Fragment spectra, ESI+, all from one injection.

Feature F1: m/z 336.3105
strong (>30%): 89.0597 151.0965 [C6H15O4+ (C12H27N lost)]
medium (5-30%): 133.0860 152.0998
weak (<5%): 57.0702 71.0858 85.1013 90.0630 107.0703 [C4H11O3+] 134.0894
Result: Likely Triethylene Glycol Monododecyl Ether, CCCCCCCCCCCCOCCOCCOCCO or a close isomer (C18H38O4, [M+NH4]+). Class: Organooxygen compounds. Observed at 6.0 min.
Possible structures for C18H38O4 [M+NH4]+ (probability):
  Triethylene Glycol Monododecyl Ether, CCCCCCCCCCCCOCCOCCOCCO: 78%
  2-[2-(2-dodecan-2-yloxyethoxy)ethoxy]ethanol, CCCCCCCCCCC(C)OCCOCCOCCO: 5%
  2-[2-(2-dodecan-3-yloxyethoxy)ethoxy]ethanol, CCCCCCCCCC(CC)OCCOCCOCCO: 4%
  not listed: 13%

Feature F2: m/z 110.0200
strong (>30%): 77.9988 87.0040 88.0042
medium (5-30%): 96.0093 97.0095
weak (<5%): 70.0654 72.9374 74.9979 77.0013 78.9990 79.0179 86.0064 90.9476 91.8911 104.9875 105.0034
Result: Reads as magnesium adduct ion (MgC2H4N3O+). A better scan would help confirm this. Observed at 6.0 min.

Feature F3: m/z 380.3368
strong (>30%): 89.0596 133.0860 195.1229 [C8H19O5+ (C12H27N lost)]
medium (5-30%): 107.0702 [C4H11O3+] 151.0964 [C6H15O4+] 177.1122 196.1262
weak (<5%): 57.0703 71.0858 85.1012 90.0630 90.9766 134.0891 178.1156
Result: Tentatively 3,6,9,12-Tetraoxatetracosan-1-ol, CCCCCCCCCCCCOCCOCCOCCOCCO or a related isomer (C20H42O5, [M+NH4]+). Observed at 6.0 min.
Possible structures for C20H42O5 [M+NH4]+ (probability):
  3,6,9,12-Tetraoxatetracosan-1-ol, CCCCCCCCCCCCOCCOCCOCCOCCO: 69%
  2-[2-[2-(2-dodecan-2-yloxyethoxy)ethoxy]ethoxy]ethanol, CCCCCCCCCCC(C)OCCOCCOCCOCCO: 9%
  2-[2-[2-(2-dodecan-3-yloxyethoxy)ethoxy]ethoxy]ethanol, CCCCCCCCCC(CC)OCCOCCOCCOCCO: 6%
  not listed: 16%

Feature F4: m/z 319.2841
strong (>30%): 89.0596 151.0964 [C6H15O4+ (C12H24 lost)]
medium (5-30%): 63.9731 68.0116 90.9765 91.8915 107.0703 [C4H11O3+] 129.0763 133.0860 184.8889 304.3459
Result: Likely Triethylene Glycol Monododecyl Ether, CCCCCCCCCCCCOCCOCCOCCO or a close isomer (C18H38O4, [M+H]+). Class: Organooxygen compounds. Observed at 6.0 min.
Possible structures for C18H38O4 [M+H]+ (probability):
  Triethylene Glycol Monododecyl Ether, CCCCCCCCCCCCOCCOCCOCCO: 77%
  not listed: 23%

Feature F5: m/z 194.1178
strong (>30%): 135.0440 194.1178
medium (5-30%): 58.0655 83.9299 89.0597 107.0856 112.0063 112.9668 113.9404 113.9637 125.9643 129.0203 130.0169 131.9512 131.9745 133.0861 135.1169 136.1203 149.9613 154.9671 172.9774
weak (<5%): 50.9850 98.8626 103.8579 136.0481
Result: Best ion formula, uncertain: C11H16NO2+. A better scan would help confirm this. Observed at 6.0 min.

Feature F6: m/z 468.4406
strong (>30%): 62.0604 [C2H8NO+] 89.0596 102.0913 [C5H12NO+] 283.1746 311.2940 [C20H39O2+ (C9H19NO lost)] 368.3517 [C23H46NO2+ (C6H12O lost)] 369.3555 468.4406 [C29H58NO3+ precursor]
medium (5-30%): 52.0486 57.0703 [C4H9+] 81.0700 [C6H9+] 84.0809 [C5H10N+] 85.0648 [C5H9O+] 123.1168 [C9H15+] 133.0861 177.1118 312.2975 328.3202 [C20H42NO2+ (C9H16O lost)]
weak (<5%): 71.0859 83.0856 [C6H11+] 85.1011 90.9764 91.8899 91.8925 95.0856 128.1072 136.8172 406.9701
Result: Tentatively CCCCCCCCCCCCCCCCCC(=O)OCCN1C(C)(C)CC(O)CC1(C)C or a related isomer (C29H57NO3, [M+H]+). Observed at 6.0 min.
Possible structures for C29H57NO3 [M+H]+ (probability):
  CCCCCCCCCCCCCCCCCC(=O)OCCN1C(C)(C)CC(O)CC1(C)C: 39%
  not listed: 61%

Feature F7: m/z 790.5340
strong (>30%): 89.0596 120.9662 133.0860 164.0082 184.0734 [C5H15NO4P+]
medium (5-30%): 57.0703 [C4H9+] 67.0545 [C5H7+] 71.0858 [C5H11+] 79.0543 [C6H7+] 81.0700 [C6H9+] 86.0964 [C5H12N+] 91.0540 [C7H7+] 95.0854 [C7H11+] 109.1013 [C8H13+] 136.9259 146.9817 164.8661 177.1123 185.0770 258.0635 272.0012 307.0274 328.3013 341.3050 [C21H41O3+] 369.3999 428.4057 468.4675 547.8088
Result: Best ion formula, uncertain: C45H77NO8P+. Observed at 6.1 min.

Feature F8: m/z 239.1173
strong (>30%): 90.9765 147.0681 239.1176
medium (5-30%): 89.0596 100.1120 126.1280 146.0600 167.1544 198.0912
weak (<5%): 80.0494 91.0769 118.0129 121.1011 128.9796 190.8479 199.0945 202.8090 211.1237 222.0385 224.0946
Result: Best ion formula, uncertain: C15H15N2O+. The call may need more than this one scan. Observed at 6.1 min.

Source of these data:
Source: Mus sp.
MS platform: Q Exactive
Sample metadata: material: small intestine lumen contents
Study: Mice GI lumen contents
Keywords: Metabolomics, Mice, Mice GI contents
Accession: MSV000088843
